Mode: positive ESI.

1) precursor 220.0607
220.0601 (1000) [C11H10NO4+ (precursor)] 192.0652 (479) [C10H10NO3+]
Call: Tentatively 4-hydroxy-8-methoxyquinoline-2-carboxylic acid, COc1cccc2c(O)cc(C(=O)O)nc12 (C11H9NO4, [M+H]+). Class: Quinolines and derivatives. RT 191 s.
Possible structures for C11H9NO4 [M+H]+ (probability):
0.55 4-hydroxy-8-methoxyquinoline-2-carboxylic acid, COc1cccc2c(O)cc(C(=O)O)nc12
0.45 something else

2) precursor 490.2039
490.2018 (1000) [C20H32N3O11+ (precursor)] 138.0545 (712) [C7H8NO2+] 162.0756 (681) [C6H12NO4+] 133.0854 (458) [C6H13O3+] 301.1391 (372) [C13H21N2O6+] 116.0700 (309) [C5H10NO2+] 144.0651 (289) [C6H10NO3+] 89.0593 (269) [C4H9O2+] 186.0755 (251) [C8H12NO4+] 168.0647 (237) [C8H10NO3+] 126.0545 (231) [C6H8NO2+] 327.2002 (226) 150.1273 (207) [C10H16N+] 406.2311 (177)
Call: Likely formula C20H31N3O11 ([M+H]+, ion C20H32N3O11+). RT 189 s.
Possible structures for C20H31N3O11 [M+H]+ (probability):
0.13 COC(=O)CCC(NC(=O)C(C)NC(=O)C(C)OC1C(O)C2COC(O2)C1NC(C)=O)C(=O)O (in silico)
0.87 something else

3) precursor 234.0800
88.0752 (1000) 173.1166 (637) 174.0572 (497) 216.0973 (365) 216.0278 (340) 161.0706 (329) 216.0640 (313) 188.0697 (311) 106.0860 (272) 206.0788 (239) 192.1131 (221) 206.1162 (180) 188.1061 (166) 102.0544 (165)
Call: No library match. Formula: undetermined. Mass differences fit C2H4O2 to 174.0572. By mass alone: 106.0860 C4H12NO2+, 102.0544 C4H8NO2+, 88.0752 C4H10NO+. RT 124 s.

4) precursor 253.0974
210.0909 (1000) [C14H12NO+] 180.0803 (574) [C13H10N+] 253.0993 (315) 208.0753 (101) [C14H10NO+] 182.0959 (75) [C13H12N+] 236.0699 (48) [C15H10NO2+] 236.0373 (41) 211.0943 (37)
Call: Tentatively Oxcarbazepine, NC(=O)N1c2ccccc2CC(=O)c2ccccc21 (C15H12N2O2, [M+H]+). Class: Benzazepines. RT 253 s.
Possible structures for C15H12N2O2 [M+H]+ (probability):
0.61 Oxcarbazepine, NC(=O)N1c2ccccc2CC(=O)c2ccccc21
0.19 Carbamazepine-10,11-epoxide, NC(=O)N1c2ccccc2C2OC2c2ccccc21
0.20 something else

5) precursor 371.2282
89.0592 (1000) [C4H9O2+] 133.0854 (821) [C6H13O3+] 261.1839 (190) 339.2680 (176) 215.1788 (173) 235.1683 (171) [C15H23O2+] 149.1320 (159) [C11H17+] 275.1997 (159) 135.1163 (152) [C10H15+] 177.1117 (147) [C8H17O4+] 147.1163 (146) [C11H15+] 325.2505 (137) 161.1317 (129) [C12H17+] 91.0568 (125)
Call: Tentatively Octaethylene glycol, OCCOCCOCCOCCOCCOCCOCCOCCO (C16H34O9, [M+H]+). A better scan would help confirm this. RT 28 s.
Possible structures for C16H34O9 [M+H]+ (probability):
0.67 Octaethylene glycol, OCCOCCOCCOCCOCCOCCOCCOCCO
0.33 something else

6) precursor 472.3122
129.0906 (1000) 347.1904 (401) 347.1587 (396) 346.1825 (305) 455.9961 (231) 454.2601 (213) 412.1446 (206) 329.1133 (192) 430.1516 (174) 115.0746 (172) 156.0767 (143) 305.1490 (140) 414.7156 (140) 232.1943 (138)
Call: Ion formula C21H46NO10+; adduct and structure open. A better scan would help confirm this. RT 363 s.

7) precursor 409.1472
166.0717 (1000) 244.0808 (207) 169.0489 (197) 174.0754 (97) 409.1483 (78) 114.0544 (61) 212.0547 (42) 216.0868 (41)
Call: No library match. Candidate ion formulas, none certain: C16H21N6O7+ 0.66. If right, neutral C16H20N6O7, [M+H]+. Under C16H21N6O7+: fragments: 244.0808 C10H14NO6+, 212.0547 C9H10NO5+, 174.0754 C7H12NO4+, 169.0489 C8H9O4+, 166.0717 C6H8N5O+, 114.0544 C5H8NO2+. RT 126 s.

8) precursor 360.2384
122.0959 (1000) 105.0694 (351) [C8H9+] 282.0865 (184) 300.0969 (74) 239.0806 (65) 229.0966 (61) 239.1483 (46) [C10H23O6+] 133.0853 (31)
Call: Tentative composition C18H34NO6+. RT 131 s.

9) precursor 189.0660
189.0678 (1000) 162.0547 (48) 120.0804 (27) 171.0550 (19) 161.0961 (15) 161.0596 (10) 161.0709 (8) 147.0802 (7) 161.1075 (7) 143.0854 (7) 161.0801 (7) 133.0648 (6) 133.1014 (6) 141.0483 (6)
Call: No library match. Formula: undetermined. Mass differences fit H2O to 171.0550, HCN to 162.0547, CO to 161.0709. RT 168 s.

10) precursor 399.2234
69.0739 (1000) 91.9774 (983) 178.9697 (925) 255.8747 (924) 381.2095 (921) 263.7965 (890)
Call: Ion formula C17H35O10+; adduct and structure open. A better scan would help confirm this. RT 209 s.

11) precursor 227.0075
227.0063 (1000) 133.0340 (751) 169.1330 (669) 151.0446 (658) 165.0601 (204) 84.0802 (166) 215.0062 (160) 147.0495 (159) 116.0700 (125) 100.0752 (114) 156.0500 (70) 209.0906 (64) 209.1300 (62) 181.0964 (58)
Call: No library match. Formula: undetermined. Mass differences fit SO3 to 147.0495. RT 38 s.

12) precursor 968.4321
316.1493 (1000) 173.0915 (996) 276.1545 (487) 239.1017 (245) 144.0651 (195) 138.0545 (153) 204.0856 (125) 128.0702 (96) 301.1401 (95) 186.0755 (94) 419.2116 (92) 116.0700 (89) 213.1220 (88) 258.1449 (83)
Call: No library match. Formula: undetermined. By mass alone: 173.0915 C7H13N2O3+, 144.0651 C6H10NO3+, 138.0545 C7H8NO2+, 128.0702 C6H10NO2+, 116.0700 C5H10NO2+. RT 152 s.

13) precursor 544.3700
129.0906 (1000) [C7H13O2+] 133.0851 (325) [C6H13O3+] 182.1170 (229) [C10H16NO2+] 180.1016 (204) [C10H14NO2+] 419.1233 (185) 89.0591 (171) [C4H9O2+] 499.1489 (171) 152.8624 (166) 126.9935 (126) 58.0108 (121) 112.0438 (121) 379.1854 (116) 120.0797 (116) 436.2810 (114)
Call: Ion formula C25H54NO11+; adduct and structure open. A better scan would help confirm this. RT 370 s.

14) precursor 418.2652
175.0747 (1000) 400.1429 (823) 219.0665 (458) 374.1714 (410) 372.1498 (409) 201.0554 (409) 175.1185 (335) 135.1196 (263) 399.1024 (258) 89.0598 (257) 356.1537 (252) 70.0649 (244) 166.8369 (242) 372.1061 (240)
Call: Ion formula C17H40NO10+; adduct and structure open. A better scan would help confirm this. RT 180 s.

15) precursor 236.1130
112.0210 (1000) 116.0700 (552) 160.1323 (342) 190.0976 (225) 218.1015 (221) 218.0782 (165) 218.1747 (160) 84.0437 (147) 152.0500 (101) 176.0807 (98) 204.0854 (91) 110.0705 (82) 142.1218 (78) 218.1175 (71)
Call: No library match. Formula: undetermined. Mass differences fit H2O to 218.1015. By mass alone: 160.1323 C8H18NO2+, 116.0700 C5H10NO2+, 110.0705 C5H8N3+, 84.0437 C4H6NO+. RT 50 s.

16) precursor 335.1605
303.1335 (1000) [C16H19N2O4+] 275.1390 (571) 303.1734 (140) 257.1281 (117) [C15H17N2O2+] 207.0919 (117) [C14H11N2+] 317.1862 (103) 285.1209 (102) 317.1484 (94) [C17H21N2O4+] 115.0746 (58) [C6H11O2+] 307.0956 (54) 248.0076 (53) 218.1549 (53) 222.9794 (48) 131.8768 (47)
Call: Likely formula C17H22N2O5 ([M+H]+, ion C17H23N2O5+). RT 365 s.

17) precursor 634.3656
189.0940 (1000) 117.0542 (953) [C5H9O3+] 191.0889 (880) 190.0971 (487) 103.0385 (453) [C4H7O3+] 129.0903 (268) [C7H13O2+] 206.1198 (246) 208.1148 (228) 207.1245 (130) [C12H17NO2+•] 133.0855 (127) [C6H13O3+] 161.0802 (125) [C7H13O4+] 131.0324 (121) [C5H7O4+] 129.0370 (111) 69.0697 (77) [C5H9+]
Call: Likely formula C27H52O15 ([M+NH4]+, ion C27H56NO15+). Class: Carboxylic acids and derivatives. A better scan would help confirm this. RT 282 s.
Possible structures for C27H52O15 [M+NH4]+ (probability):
0.16 COC(=O)COCCOCCOCCOCCOCCOCCOCCOCCOCCOCCOCCOC(C)=O
0.13 COC(=O)CCOCCOCCOCCOCCOCCOCCOCCOCCOCCOCCOCC(=O)OC
0.11 CCOC(=O)COCCOCCOCCOCCOCCOCCOCCOCCOCCOCCOCC(=O)OC (in silico)
0.60 something else

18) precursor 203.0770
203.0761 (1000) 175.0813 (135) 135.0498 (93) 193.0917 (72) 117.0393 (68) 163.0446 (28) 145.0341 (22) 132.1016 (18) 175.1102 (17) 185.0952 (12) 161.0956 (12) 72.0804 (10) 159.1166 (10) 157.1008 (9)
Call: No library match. Formula: undetermined. Mass differences fit CO to 175.0813. By mass alone: 157.1008 C12H13+, 132.1016 C6H14NO2+, 72.0804 C4H10N+. RT 97 s.

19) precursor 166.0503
166.0494 (1000) [C8H8NO3+ (precursor)] 148.0388 (33) [C8H6NO2+] 138.0546 (17) [C7H8NO2+] 121.0642 (10) 148.0749 (8) 138.1022 (8) 138.0911 (6)
Call: Tentative composition C8H8NO3+. RT 56 s.
Possible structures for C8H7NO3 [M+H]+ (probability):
0.06 Formylanthranilic acid, O=CNc1ccccc1C(=O)O
0.04 2-Hydroxy-4H-benzo[1,4]oxazin-3-one, O=C1Nc2ccccc2OC1O
0.90 something else

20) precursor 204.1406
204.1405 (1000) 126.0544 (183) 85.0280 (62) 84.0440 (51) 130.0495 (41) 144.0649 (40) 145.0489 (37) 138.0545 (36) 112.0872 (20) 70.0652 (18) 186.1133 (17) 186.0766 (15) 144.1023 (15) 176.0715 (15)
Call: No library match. Formula: undetermined. By mass alone: 70.0652 C4H8N+. RT 37 s.

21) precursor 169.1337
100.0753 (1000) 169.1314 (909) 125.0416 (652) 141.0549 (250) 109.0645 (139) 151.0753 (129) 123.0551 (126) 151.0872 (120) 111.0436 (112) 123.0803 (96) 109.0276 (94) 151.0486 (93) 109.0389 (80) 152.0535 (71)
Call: Tentative composition C9H17N2O+. RT 48 s.

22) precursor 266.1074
266.1065 (1000) [C11H16N5OS+ (precursor)] 182.0491 (732) [C6H8N5S+ (piece *Nc1nc(SC)nc2nc[nH]c12)] 248.0960 (233) [C11H14N5S+] 231.0695 (39) [C11H11N4S+] 183.0528 (39) 249.0989 (28) 194.0492 (24)
Call: Likely CSc1nc(NCC=C(C)CO)c2[nH]cnc2n1 (C11H15N5OS, [M+H]+). Class: Imidazopyrimidines. RT 260 s.
Possible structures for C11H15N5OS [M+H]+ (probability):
0.80 CSc1nc(NCC=C(C)CO)c2[nH]cnc2n1
0.20 something else

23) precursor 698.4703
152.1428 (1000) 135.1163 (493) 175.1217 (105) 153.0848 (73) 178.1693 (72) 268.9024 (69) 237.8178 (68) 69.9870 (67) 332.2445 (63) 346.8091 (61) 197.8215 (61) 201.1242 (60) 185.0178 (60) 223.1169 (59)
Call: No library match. Formula: undetermined. By mass alone: 152.1428 C10H18N+, 135.1163 C10H15+. RT 240 s.

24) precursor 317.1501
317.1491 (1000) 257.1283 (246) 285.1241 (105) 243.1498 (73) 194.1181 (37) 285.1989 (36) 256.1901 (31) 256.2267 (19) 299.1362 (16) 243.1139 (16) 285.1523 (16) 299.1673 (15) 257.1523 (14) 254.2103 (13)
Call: Tentative composition C17H21N2O4+. RT 372 s.

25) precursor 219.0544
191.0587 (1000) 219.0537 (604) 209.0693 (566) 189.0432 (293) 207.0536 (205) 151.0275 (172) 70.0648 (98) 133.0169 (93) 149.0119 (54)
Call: Likely calcium adduct ion: CaC7H15O5+. RT 110 s.

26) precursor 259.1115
227.0844 (1000) [C10H15N2O2S+] 259.1108 (296) [C11H19N2O3S+ (precursor)] 228.0872 (103)
Call: Tentatively COC(=O)CCCCC1SCC2NC(=O)NC21 (C11H18N2O3S, [M+H]+). Class: Biotin and derivatives. RT 266 s.
Possible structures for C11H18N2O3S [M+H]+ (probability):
0.64 COC(=O)CCCCC1SCC2NC(=O)NC21
0.36 something else

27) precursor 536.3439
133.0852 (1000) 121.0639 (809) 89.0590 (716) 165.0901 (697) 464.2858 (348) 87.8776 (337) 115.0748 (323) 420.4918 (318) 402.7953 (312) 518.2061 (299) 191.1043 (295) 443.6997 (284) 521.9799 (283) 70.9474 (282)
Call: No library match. Formula: undetermined. By mass alone: 133.0852 C6H13O3+, 121.0639 C8H9O+, 115.0748 C6H11O2+, 89.0590 C4H9O2+. Commonly read as 133.0852 (polyethylene glycol unit), 89.0590 (polyethylene glycol unit), though other structures fit. RT 373 s.

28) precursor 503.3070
89.0593 (1000) [C4H9O2+ (piece *CCOCCO)] 133.0855 (746) [C6H13O3+ (piece *CCOCCOCCO)] 177.1115 (142) [C8H17O4+ (piece *CCOCCOCCOCCO)] 87.0437 (123) [C4H7O2+] 229.1537 (110) 86.0966 (80) 485.1906 (71) 107.0700 (62) [C4H11O3+ (piece *OCCOCCO)] 215.1396 (59) 243.1350 (56) 337.0941 (54) 131.0708 (54) 84.0808 (45) 239.1407 (45)
Call: [M+H]+ of C22H46O12: undecaethylene glycol, OCCOCCOCCOCCOCCOCCOCCOCCOCCOCCOCCO. Class: Organooxygen compounds. A better scan would help confirm this. RT 212 s.
Possible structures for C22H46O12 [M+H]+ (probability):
0.93 undecaethylene glycol, OCCOCCOCCOCCOCCOCCOCCOCCOCCOCCOCCO
0.07 something else

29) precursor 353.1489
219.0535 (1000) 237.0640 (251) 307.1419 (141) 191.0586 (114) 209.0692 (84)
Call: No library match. Candidate ion formulas, none certain: C16H27NaO5P+ 0.38. Mass differences fit CH2O2 to 307.1419. RT 110 s.

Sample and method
Source given for the study: environmental samples
Mass spectrometer: LTQ Orbitrap Elite
Run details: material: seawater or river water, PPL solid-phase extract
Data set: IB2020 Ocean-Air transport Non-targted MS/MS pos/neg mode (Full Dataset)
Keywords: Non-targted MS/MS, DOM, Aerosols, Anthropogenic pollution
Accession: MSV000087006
